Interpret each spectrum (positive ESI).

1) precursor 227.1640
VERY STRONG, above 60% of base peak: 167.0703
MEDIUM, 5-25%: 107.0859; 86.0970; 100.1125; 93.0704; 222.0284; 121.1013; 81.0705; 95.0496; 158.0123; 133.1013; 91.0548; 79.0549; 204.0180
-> By mass alone: 121.1013 C9H13+, 107.0859 C8H11+, 95.0496 C6H7O+, 93.0704 C7H9+. Energy setting: 27.5.

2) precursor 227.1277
VERY STRONG, above 60% of base peak: 85.0654 [C5H9O+ (*CC=CCCO)]; 149.0961 [C10H13O+]; 131.0856 [C10H11+]
STRONG, 25-60%: 191.1066 [C12H15O2+]; 209.1171 [C12H17O3+]; 79.0549 [C6H7+]; 67.0550 [C5H7+]; 93.0704 [C7H9+]; 145.1012 [C11H13+]; 167.1068 [C10H15O2+ (*C1CCC(=O)C1CC=CCCO)]; 107.0858 [C8H11+]
MEDIUM, 5-25%: 121.1013 [C9H13+]; 163.1116 [C11H15O+]; 119.0857 [C9H11+]
-> Likely 12-hydroxyjasmonic acid, O=C(O)CC1CCC(=O)C1CC=CCCO (C12H18O4, [M+H]+). Class: Fatty Acyls. Energy setting: 27.5.
Chance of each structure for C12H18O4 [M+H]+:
  12-hydroxyjasmonic acid, O=C(O)CC1CCC(=O)C1CC=CCCO (0.88)
  5-[2-(5-acetyloxolan-2-yl)ethyl]oxolan-2-one, CC(=O)C1CCC(CCC2CCC(=O)O2)O1 (0.03)
  none of these (0.09)

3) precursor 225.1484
VERY STRONG, above 60% of base peak: 207.0651; 175.0390
STRONG, 25-60%: 91.0547 [C7H7+]; 119.0494 [C8H7O+]; 147.0441; 107.0859 [C8H11+]; 167.1068 [C10H15O2+]
MEDIUM, 5-25%: 137.0961 [C9H13O+]; 149.0961 [C10H13O+]; 105.0702 [C8H9+]; 192.0415; 119.0858 [C9H11+]; 95.0860 [C7H11+]; 147.1167 [C11H15+]
-> C13H21O3+; most likely C13H20O3 as [M+H]+. No structure assigned. Energy setting: 27.5.

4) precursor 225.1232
VERY STRONG, above 60% of base peak: 225.1229 [precursor]; 152.0703 [C8H10NO2+]; 194.0812 [C10H12NO3+]
STRONG, 25-60%: 84.0814 [C5H10N+]; 164.0708 [C9H10NO2+]; 149.0595 [C9H9O2+]; 91.0548 [C7H7+]; 134.0602 [C8H8NO+]; 207.1130 [C11H15N2O2+]; 107.0496 [C7H7O+]; 166.0867 [C9H12NO2+]; 176.0704 [C10H10NO2+]; 208.0613; 137.0597 [C8H9O2+]
-> Ion formula probably C11H17N2O3+. Energy setting: 27.5.

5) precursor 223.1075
VERY STRONG, above 60% of base peak: 223.1080 [precursor]
STRONG, 25-60%: 151.0630 [C8H9NO2+•]; 134.0599 [C8H8NO+]; 70.0660 [C4H8N+]; 84.0814 [C5H10N+]; 164.0707 [C9H10NO2+]; 176.0707 [C10H10NO2+]; 192.0653 [C10H10NO3+]; 86.0971 [C5H12N+]; 146.0600 [C9H8NO+]; 165.0549 [C9H9O3+]; 178.0866 [C10H12NO2+]; 191.0812 [C10H11N2O2+]; 91.0546 [C7H7+]
-> Ion formula probably C11H15N2O3+. This spectrum alone may not be enough to confirm it. Energy setting: 27.5.

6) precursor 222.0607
VERY STRONG, above 60% of base peak: 176.0707; 74.0608; 84.0450
STRONG, 25-60%: 169.0132 [C7H5O5+]; 107.0493; 97.0292 [C5H5O2+]; 143.0339 [C6H7O4+]; 113.0237 [C5H5O3+]; 136.0520; 135.0439; 123.0077; 121.0648; 141.0180 [C6H5O4+]; 84.0811
-> Ion formula probably C7H12NO7+. This spectrum alone may not be enough to confirm it. Energy setting: 27.5.

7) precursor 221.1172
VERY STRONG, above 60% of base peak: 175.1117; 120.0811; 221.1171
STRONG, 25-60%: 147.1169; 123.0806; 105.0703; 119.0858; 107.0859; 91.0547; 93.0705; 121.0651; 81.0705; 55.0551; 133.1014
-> Losses from the precursor: CH2O2 to 175.1117, C2H2O3 to 147.1169. By mass alone: 147.1169 C11H15+, 133.1014 C10H13+, 123.0806 C8H11O+, 121.0651 C8H9O+, 119.0858 C9H11+, 107.0859 C8H11+, 105.0703 C8H9+, 93.0705 C7H9+, 91.0547 C7H7+. Energy setting: 27.5.

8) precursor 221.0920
VERY STRONG, above 60% of base peak: 175.0867 [C10H11N2O+]; 158.0601 [C10H8NO+]; 130.0652 [C9H8N+]
STRONG, 25-60%: 132.0444 [C8H6NO+]; 157.0760 [C10H9N2+]; 221.0922 [precursor]
MEDIUM, 5-25%: 203.0818 [C11H11N2O2+]; 181.0732 [C9H11NO3+•]
WEAK, below 5%: 204.0660 [C11H10NO3+]; 69.9950; 164.0704; 176.0708; 94.0656; 148.0759
-> Tentatively Oxindolylalanine, NC(CC1C(=O)Nc2ccccc21)C(=O)O (C11H12N2O3, [M+H]+). Energy setting: 27.5.
Chance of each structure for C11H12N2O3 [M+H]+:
  Oxindolylalanine, NC(CC1C(=O)Nc2ccccc21)C(=O)O (0.62)
  O=C(O)C1CC2c3ccccc3NOC2N1 (0.04)
  2-(3-amino-2-oxo-3,4-dihydro-1H-quinolin-4-yl)acetic acid, NC1C(=O)Nc2ccccc2C1CC(=O)O (0.04)
  O=C(O)C1CC2(O)c3ccccc3NC2N1 (0.03)
  none of these (0.27)

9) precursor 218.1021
VERY STRONG, above 60% of base peak: 84.0814 [C5H10N+]; 218.1025 [precursor]
STRONG, 25-60%: 182.0813 [C9H12NO3+]; 153.0545 [C8H9O3+]; 200.0913 [C9H14NO4+]; 123.0443 [C7H7O2+]; 95.0494 [C6H7O+]; 156.0750
MEDIUM, 5-25%: 201.1031; 136.0758 [C8H10NO+]; 150.0548 [C8H8NO2+]; 107.0495 [C7H7O+]; 111.0442 [C6H7O2+]; 85.0291 [C4H5O2+]
-> Ion formula probably C9H16NO5+. Energy setting: 27.5.

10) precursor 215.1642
VERY STRONG, above 60% of base peak: 95.0861 [C7H11+]; 81.0706 [C6H9+]
STRONG, 25-60%: 161.1326 [C12H17+]; 150.9688; 119.0860 [C9H11+]; 93.0703 [C7H9+]; 179.1431 [C12H19O+]; 67.0550 [C5H7+]; 91.0549 [C7H7+]; 55.0551 [C4H7+]; 69.0706 [C5H9+]; 105.0702 [C8H9+]; 133.1014 [C10H13+]; 83.0862 [C6H11+]
-> C12H23O3+; most likely C12H22O3 as [M+H]+. No structure assigned. Energy setting: 27.5.

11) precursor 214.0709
VERY STRONG, above 60% of base peak: 181.0733; 152.0706 [C8H10NO2+]
STRONG, 25-60%: 149.9719; 151.0629 [C8H9NO2+•]; 164.0707; 214.0707 [precursor]; 137.0598 [C8H9O2+]; 136.0757 [C8H10NO+]; 150.9689
MEDIUM, 5-25%: 124.0760 [C7H10NO+]; 131.9615; 163.0628; 84.0814 [C5H10N+]; 122.0604 [C7H8NO+]
-> Composition C9H12NO5+; not identified further. Energy setting: 27.5.

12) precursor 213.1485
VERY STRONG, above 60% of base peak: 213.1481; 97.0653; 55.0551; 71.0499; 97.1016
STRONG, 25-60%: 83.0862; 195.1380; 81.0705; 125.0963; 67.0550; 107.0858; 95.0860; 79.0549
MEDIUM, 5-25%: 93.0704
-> Losses from the precursor: H2O to 195.1380. By mass alone: 125.0963 C8H13O+, 107.0858 C8H11+, 97.1016 C7H13+, 97.0653 C6H9O+, 95.0860 C7H11+, 93.0704 C7H9+. Energy setting: 27.5.

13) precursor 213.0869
VERY STRONG, above 60% of base peak: 182.0449 [C8H8NO4+]; 86.0971; 72.0815 [C4H10N+]
STRONG, 25-60%: 70.0659 [C4H8N+]
MEDIUM, 5-25%: 213.0867 [precursor]; 136.0519 [C8H8O2+•]; 80.0502 [C5H6N+]; 136.0394 [C7H6NO2+]; 55.0551 [C4H7+]; 84.0814 [C5H10N+]; 137.0473; 56.9656; 164.0348 [C8H6NO3+]; 110.0716
-> C9H13N2O4+; most likely C9H12N2O4 as [M+H]+. No structure assigned. Energy setting: 27.5.

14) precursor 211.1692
VERY STRONG, above 60% of base peak: 95.0861 [C7H11+]; 81.0705 [C6H9+]
STRONG, 25-60%: 67.0550 [C5H7+]; 109.1015 [C8H13+]; 81.0342 [C5H5O+]; 55.0551 [C4H7+]; 69.0707 [C5H9+]; 175.1482 [C13H19+]; 93.0704 [C7H9+]; 119.0858; 83.0862 [C6H11+]; 151.1481 [C11H19+]
MEDIUM, 5-25%: 79.0549 [C6H7+]; 83.0498 [C5H7O+]
-> Probably FA 13:1;O, C13H24O3, as [M+H-H2O]+. Energy setting: 27.5.

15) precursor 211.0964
VERY STRONG, above 60% of base peak: 167.0703 [C9H11O3+]
STRONG, 25-60%: 149.0597 [C9H9O2+]; 181.0859 [C10H13O3+]
MEDIUM, 5-25%: 121.0650 [C8H9O+]; 91.0548 [C7H7+]; 123.0442 [C7H7O2+]; 103.0547 [C8H7+]; 93.0704 [C7H9+]; 166.0626; 95.0496 [C6H7O+]
WEAK, below 5%: 105.0703 [C8H9+]; 161.0596 [C10H9O2+]; 133.0647 [C9H9O+]; 78.0470
-> Ion formula probably C11H15O4+. This spectrum alone may not be enough to confirm it. Energy setting: 27.5.
Chance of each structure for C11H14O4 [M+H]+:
  3-(4-hydroxy-3,5-dimethoxyphenyl)propanal, COc1cc(CCC=O)cc(OC)c1O (0.11)
  none of these (0.89)

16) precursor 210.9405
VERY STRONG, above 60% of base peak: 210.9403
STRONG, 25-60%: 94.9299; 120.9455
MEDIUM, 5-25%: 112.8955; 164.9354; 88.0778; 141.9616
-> Likely inorganic or metal-containing ion. Energy setting: 27.5.

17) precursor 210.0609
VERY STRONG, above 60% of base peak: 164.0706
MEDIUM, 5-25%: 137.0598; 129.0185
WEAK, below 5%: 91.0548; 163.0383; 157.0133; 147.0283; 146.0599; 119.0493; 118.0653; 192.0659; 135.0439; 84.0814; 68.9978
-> Composition C6H12NO7+; not identified further. Much of the strong signal is not assigned to this ion. Energy setting: 27.5.

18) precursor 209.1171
VERY STRONG, above 60% of base peak: 149.0961 [C10H13O+]; 131.0856 [C10H11+]; 209.1172 [precursor]
STRONG, 25-60%: 191.1067 [C12H15O2+]; 107.0859 [C8H11+]; 79.0549 [C6H7+]; 145.1012 [C11H13+]; 93.0704 [C7H9+]; 163.1117 [C11H15O+]; 107.0495 [C7H7O+]; 121.1013 [C9H13+]; 91.0548 [C7H7+]
MEDIUM, 5-25%: 105.0702 [C8H9+]; 121.0650 [C8H9O+]
-> [M+H-H2O]+ of C12H18O4; a weak lead is 12-hydroxyjasmonic acid, O=C(O)CC1CCC(=O)C1CC=CCCO or something close to it. Energy setting: 27.5.
Chance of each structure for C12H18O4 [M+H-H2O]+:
  12-hydroxyjasmonic acid, O=C(O)CC1CCC(=O)C1CC=CCCO (0.23)
  4'-hydroxyjasmonic acid, CC(O)C=CCC1C(=O)CCC1CC(=O)O (0.06)
  none of these (0.71)

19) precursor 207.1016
VERY STRONG, above 60% of base peak: 147.0804 [C10H11O+]; 91.0548 [C7H7+]; 119.0857 [C9H11+]
STRONG, 25-60%: 105.0703 [C8H9+]; 207.1013 [precursor]
MEDIUM, 5-25%: 143.0855 [C11H11+]; 129.0700 [C10H9+]; 119.0494 [C8H7O+]; 175.0389; 67.0550 [C5H7+]; 147.0441 [C9H7O2+]; 189.0908 [C12H13O2+]; 161.0960 [C11H13O+]; 117.0701 [C9H9+]
-> Ion formula probably C12H15O3+. This spectrum alone may not be enough to confirm it. Energy setting: 27.5.

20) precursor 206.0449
VERY STRONG, above 60% of base peak: 178.0498 [C9H8NO3+]
STRONG, 25-60%: 206.0448 [precursor]
WEAK, below 5%: 132.0442
-> Tentatively xanthurenic acid, O=C(O)c1cc(O)c2cccc(O)c2n1 (C10H7NO4, [M+H]+). Class: Quinolines and derivatives. Energy setting: 27.5.
Chance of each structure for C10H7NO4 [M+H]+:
  xanthurenic acid, O=C(O)c1cc(O)c2cccc(O)c2n1 (0.64)
  6-hydroxykynurenic acid, O=C(O)c1cc(=O)c2cc(O)ccc2[nH]1 (0.04)
  none of these (0.32)

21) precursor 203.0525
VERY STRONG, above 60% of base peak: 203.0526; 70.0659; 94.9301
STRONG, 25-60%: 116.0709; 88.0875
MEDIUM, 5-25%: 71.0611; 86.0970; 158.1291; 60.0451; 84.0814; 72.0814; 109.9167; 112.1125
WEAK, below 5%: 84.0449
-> Not annotated. Energy setting: 27.5.

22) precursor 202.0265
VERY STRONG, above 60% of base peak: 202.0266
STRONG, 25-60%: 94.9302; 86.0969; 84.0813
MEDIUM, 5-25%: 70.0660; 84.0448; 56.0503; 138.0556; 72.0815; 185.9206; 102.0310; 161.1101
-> By mass alone: 138.0556 C7H8NO2+, 84.0448 C4H6NO+. Energy setting: 27.5.

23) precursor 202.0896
VERY STRONG, above 60% of base peak: 85.0113 [C4H5S+]
STRONG, 25-60%: 113.0423 [C6H9S+]; 79.0549 [C6H7+]; 58.9959 [C2H3S+]; 98.0969 [C6H12N+]
MEDIUM, 5-25%: 81.0706 [C6H9+]; 56.0504 [C3H6N+]; 86.9905 [C3H3OS+]; 86.0065 [C3H4NS+]; 132.0114 [C4H6NO2S+]; 202.0893 [precursor]; 55.0551 [C4H7+]; 105.0009 [C3H5O2S+]; 82.0658 [C5H8N+]
-> C9H16NO2S+; most likely C9H15NO2S as [M+H]+. No structure assigned. Class: Carboxylic acids and derivatives. Energy setting: 27.5.
Chance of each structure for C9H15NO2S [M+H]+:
  C=CCCCC1NC(C(=O)O)CS1 (in silico) (0.14)
  none of these (0.86)

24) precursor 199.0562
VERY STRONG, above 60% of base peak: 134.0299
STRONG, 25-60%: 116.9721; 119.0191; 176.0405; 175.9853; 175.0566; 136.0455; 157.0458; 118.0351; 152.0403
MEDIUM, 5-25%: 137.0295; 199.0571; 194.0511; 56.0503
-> Losses from the precursor: C2H2O to 157.0458. Energy setting: 27.5.

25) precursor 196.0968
VERY STRONG, above 60% of base peak: 121.0650 [C8H9O+]; 196.0968 [precursor]; 149.9720; 136.0757 [C8H10NO+]
STRONG, 25-60%: 151.0750 [C9H11O2+]; 132.0445 [C8H6NO+]; 131.9615; 172.9879; 137.0597 [C8H9O2+]
MEDIUM, 5-25%: 91.0548 [C7H7+]; 178.0861 [C10H12NO2+]; 179.0703 [C10H11O3+]; 164.0706 [C9H10NO2+]; 150.0546 [C8H8NO2+]
-> C10H14NO3+; most likely C10H13NO3 as [M+H]+. No structure assigned. Energy setting: 27.5.

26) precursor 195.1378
VERY STRONG, above 60% of base peak: 97.0652 [C6H9O+]
STRONG, 25-60%: 55.0187 [C3H3O+]
MEDIUM, 5-25%: 81.0705 [C6H9+]; 177.0546; 109.0651 [C7H9O+]; 145.0284; 93.0704 [C7H9+]; 79.0549 [C6H7+]; 67.0550 [C5H7+]; 71.0499 [C4H7O+]; 107.0859 [C8H11+]; 95.0860 [C7H11+]; 107.0495 [C7H7O+]; 117.0338
-> C12H19O2+; most likely C12H18O2 as [M+H]+. No structure assigned. Energy setting: 27.5.

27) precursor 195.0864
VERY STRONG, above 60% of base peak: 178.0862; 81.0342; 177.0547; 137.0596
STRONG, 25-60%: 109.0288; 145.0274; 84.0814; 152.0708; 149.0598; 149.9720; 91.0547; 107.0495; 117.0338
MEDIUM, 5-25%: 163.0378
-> By mass alone: 152.0708 C8H10NO2+. Energy setting: 27.5.

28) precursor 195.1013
VERY STRONG, above 60% of base peak: 177.0546; 145.0284
STRONG, 25-60%: 117.0338 [C8H5O+]; 89.0392 [C7H5+]; 135.0805 [C9H11O+]; 149.0598 [C9H9O2+]
MEDIUM, 5-25%: 93.0704 [C7H9+]; 163.0585; 79.0549 [C6H7+]; 107.0859 [C8H11+]; 195.1017 [precursor]; 149.0962 [C10H13O+]; 161.0544; 153.0546 [C8H9O3+]
-> Composition C11H15O3+; not identified further. Energy setting: 27.5.

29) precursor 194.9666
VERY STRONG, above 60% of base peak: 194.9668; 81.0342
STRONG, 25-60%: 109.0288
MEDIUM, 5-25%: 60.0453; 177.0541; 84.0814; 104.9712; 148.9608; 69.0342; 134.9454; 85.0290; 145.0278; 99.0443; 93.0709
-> Losses from the precursor: CH2O2 to 148.9608, C2H4O2 to 134.9454. Energy setting: 27.5.

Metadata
Source given for the study: Portulaca oleracea
MS platform: Q Exactive
Title: Reference metabolome of Portulaca oleracea, several tissues, redundant spectra removed
